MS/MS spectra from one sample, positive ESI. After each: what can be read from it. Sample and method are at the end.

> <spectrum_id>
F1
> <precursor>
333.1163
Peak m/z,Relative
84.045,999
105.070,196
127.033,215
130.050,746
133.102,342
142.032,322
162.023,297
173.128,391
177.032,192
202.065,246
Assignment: By mass alone: 133.102 C10H13+, 130.050 C5H8NO3+, 105.070 C8H9+, 84.045 C4H6NO+. Commonly read as 84.045 (glutamate or glutamine fragment), though other structures fit. No confident formula. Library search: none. Retention time: 3.6 min.

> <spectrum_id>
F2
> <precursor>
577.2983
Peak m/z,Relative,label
86.097,67,C5H12N+
136.076,520,C8H10NO+
181.098,412,C9H13N2O2+
183.150,687,C10H19N2O+
189.125,144,C11H15N3+•
211.145,304,C11H19N2O2+
286.176,999,C13H24N3O4+
287.179,96,
292.131,225,C14H18N3O4+
293.134,57,
Assignment: Tentative composition C27H41N6O8+. Estimated probability 0.54. Retention time: 3.4 min.

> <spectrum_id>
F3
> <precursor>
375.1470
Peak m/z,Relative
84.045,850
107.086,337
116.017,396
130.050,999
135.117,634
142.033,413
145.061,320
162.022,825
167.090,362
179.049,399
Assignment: By mass alone: 145.061 C5H9N2O3+, 135.117 C10H15+, 130.050 C5H8NO3+, 107.086 C8H11+, 84.045 C4H6NO+. Commonly read as 84.045 (glutamate or glutamine fragment), though other structures fit. No confident formula. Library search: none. Retention time: 4.1 min.

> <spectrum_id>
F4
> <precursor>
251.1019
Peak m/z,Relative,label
94.065,116,C6H8N+
99.009,104,
104.050,56,C7H6N+
105.071,51,C8H9+
118.068,73,
120.045,96,C7H6NO+
136.078,105,
146.061,999,C9H8NO+
147.064,218,
174.055,216,C10H8NO2+
Assignment: [M+H]+ of C12H14N2O4; best candidate, uncertain: 2-acetamido-4-(2-aminophenyl)-4-oxobutanoic acid, CC(=O)NC(CC(=O)c1ccccc1N)C(=O)O. Estimated probability 0.63. Retention time: 3.8 min.
Candidates for C12H14N2O4 [M+H]+, with the chance of each: 2-acetamido-4-(2-aminophenyl)-4-oxobutanoic acid, CC(=O)NC(CC(=O)c1ccccc1N)C(=O)O 0.63 | other 0.37

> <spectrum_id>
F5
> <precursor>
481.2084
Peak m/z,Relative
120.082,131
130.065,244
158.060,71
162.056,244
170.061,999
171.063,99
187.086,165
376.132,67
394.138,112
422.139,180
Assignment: By mass alone: 130.065 C9H8N+, 120.082 C8H10N+. Commonly read as 130.065 (indole methylene), though other structures fit. No confident formula. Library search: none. Retention time: 3.8 min.

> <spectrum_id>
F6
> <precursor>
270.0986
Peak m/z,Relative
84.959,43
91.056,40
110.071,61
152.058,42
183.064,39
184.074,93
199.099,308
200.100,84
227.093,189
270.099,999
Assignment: Losses from the precursor: HNCO to 227.093. Formula candidates: C13H12N5O2+ (score 0.67, explains 66%). The first would be C13H11N5O2 as [M+H]+. Under C13H12N5O2+: fragments: 227.093 C12H11N4O+, 199.099 C11H11N4+, 152.058 C5H6N5O+, 110.071 C5H8N3+. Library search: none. Retention time: 1.5 min.

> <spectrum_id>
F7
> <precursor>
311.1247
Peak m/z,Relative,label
91.054,142,C7H7+
113.964,124,
119.049,163,C8H7O+
132.102,52,C6H14NO2+
136.076,999,C8H10NO+
137.079,108,
174.968,61,
184.950,68,
202.964,61,
225.982,50,
Assignment: [M+H]+ of C14H18N2O6; a weak lead is tyrosylglutamic acid, NC(Cc1ccc(O)cc1)C(=O)NC(CCC(=O)O)C(=O)O or something close to it. Class: Carboxylic acids and derivatives. Estimated probability 0.65. Retention time: 0.9 min.
Candidates for C14H18N2O6 [M+H]+, with the chance of each: tyrosylglutamic acid, NC(Cc1ccc(O)cc1)C(=O)NC(CCC(=O)O)C(=O)O 0.65 | other 0.35

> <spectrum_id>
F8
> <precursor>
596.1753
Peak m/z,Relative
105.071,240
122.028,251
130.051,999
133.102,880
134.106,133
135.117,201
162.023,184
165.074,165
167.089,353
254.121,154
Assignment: By mass alone: 135.117 C10H15+, 133.102 C10H13+, 130.051 C5H8NO3+. No confident formula. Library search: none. Retention time: 3.8 min.

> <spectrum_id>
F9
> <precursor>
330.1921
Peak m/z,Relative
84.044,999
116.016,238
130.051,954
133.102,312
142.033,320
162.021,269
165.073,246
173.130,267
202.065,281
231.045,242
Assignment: C16H28NO6+; most likely C16H27NO6 as [M+H]+. No structure assigned. Retention time: 3.6 min.

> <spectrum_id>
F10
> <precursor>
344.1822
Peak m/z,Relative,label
86.097,259,C5H12N+
155.082,320,C7H11N2O2+
155.118,314,C8H15N2O+
173.952,261,
185.092,790,C8H13N2O3+
200.140,341,C9H18N3O2+
214.977,999,
229.154,995,C11H21N2O3+
295.894,583,
309.144,350,C15H21N2O5+
Assignment: C15H26N3O6+; most likely C15H25N3O6 as [M+H]+. No structure assigned. Estimated probability 0.97. Retention time: 3.1 min.
Candidates for C15H25N3O6 [M+H]+, with the chance of each: Asp-Pro-Ile, CCC(C)C(NC(=O)C1CCCN1C(=O)C(N)CC(=O)O)C(=O)O 0.14 | Asp-Pro-Leu, CC(C)CC(NC(=O)C1CCCN1C(=O)C(N)CC(=O)O)C(=O)O 0.06 | other 0.80

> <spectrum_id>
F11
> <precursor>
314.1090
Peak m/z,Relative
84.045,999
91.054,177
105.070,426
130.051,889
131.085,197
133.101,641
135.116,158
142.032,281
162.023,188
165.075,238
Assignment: By mass alone: 135.116 C10H15+, 131.085 C10H11+, 130.051 C5H8NO3+, 105.070 C8H9+, 91.054 C7H7+, 84.045 C4H6NO+. Commonly read as 91.054 (benzyl or tropylium), 84.045 (glutamate or glutamine fragment), though other structures fit. No confident formula. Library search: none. Retention time: 3.6 min.

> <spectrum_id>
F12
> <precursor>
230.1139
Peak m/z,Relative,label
88.039,83,C3H6NO2+
95.024,90,C4H3N2O+
112.051,999,C4H6N3O+
116.071,346,C5H10NO2+
122.096,54,C8H12N+
125.071,338,C6H9N2O+
142.087,115,C7H12NO2+
150.055,73,C8H8NO2+
171.077,129,C7H11N2O3+
196.061,531,
Assignment: [M+H]+ of C9H15N3O4; a weak lead is asparagylproline, NC(=O)CC(N)C(=O)N1CCCC1C(=O)O or something close to it. Class: Carboxylic acids and derivatives. Estimated probability 0.52. Retention time: 0.7 min.
Candidates for C9H15N3O4 [M+H]+, with the chance of each: asparagylproline, NC(=O)CC(N)C(=O)N1CCCC1C(=O)O 0.52 | other 0.48

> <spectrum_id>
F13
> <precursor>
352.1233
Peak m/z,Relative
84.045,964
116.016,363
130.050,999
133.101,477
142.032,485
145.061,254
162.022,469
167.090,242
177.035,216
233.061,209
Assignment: By mass alone: 145.061 C5H9N2O3+, 133.101 C10H13+, 130.050 C5H8NO3+, 84.045 C4H6NO+. Commonly read as 84.045 (glutamate or glutamine fragment), though other structures fit. No confident formula. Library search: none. Retention time: 3.6 min.

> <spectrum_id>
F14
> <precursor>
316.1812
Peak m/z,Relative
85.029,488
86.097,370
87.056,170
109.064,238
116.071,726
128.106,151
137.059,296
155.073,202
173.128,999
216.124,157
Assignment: By mass alone: 116.071 C5H10NO2+, 86.097 C5H12N+, 85.029 C4H5O2+. Commonly read as 86.097 (leucine or isoleucine immonium), though other structures fit. No confident formula. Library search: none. Retention time: 3.2 min.

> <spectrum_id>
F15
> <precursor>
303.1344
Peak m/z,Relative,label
170.100,93,
187.125,125,
198.091,193,C13H12NO+
212.111,75,
215.118,237,C13H15N2O+
226.088,161,
228.092,170,
243.113,999,C14H15N2O2+
244.115,99,
285.125,115,C16H17N2O3+
Assignment: Tentative composition C16H19N2O4+. Estimated probability 0.70. Retention time: 3.9 min.
Candidates for C16H18N2O4 [M+H]+, with the chance of each: C=CC1=C(C)C(=O)NC1=CC1=C(C)C(CCC(=O)O)C(=O)N1 0.06 | C=CC1=C(C)C(=CC2=C(C)C(CCC(=O)O)C(=O)N2)NC1=O 0.05 | other 0.89

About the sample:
Source: Kyphosus
Mass spectrometer: maXis
Extract: 50% MeOH/H2O
Method: polar C18, ESI positive, DDA, maXis HD
Material: gut digesta
Gut section: midgut 1
Data set: Fishgut Samples from Kona June 2019
Tags: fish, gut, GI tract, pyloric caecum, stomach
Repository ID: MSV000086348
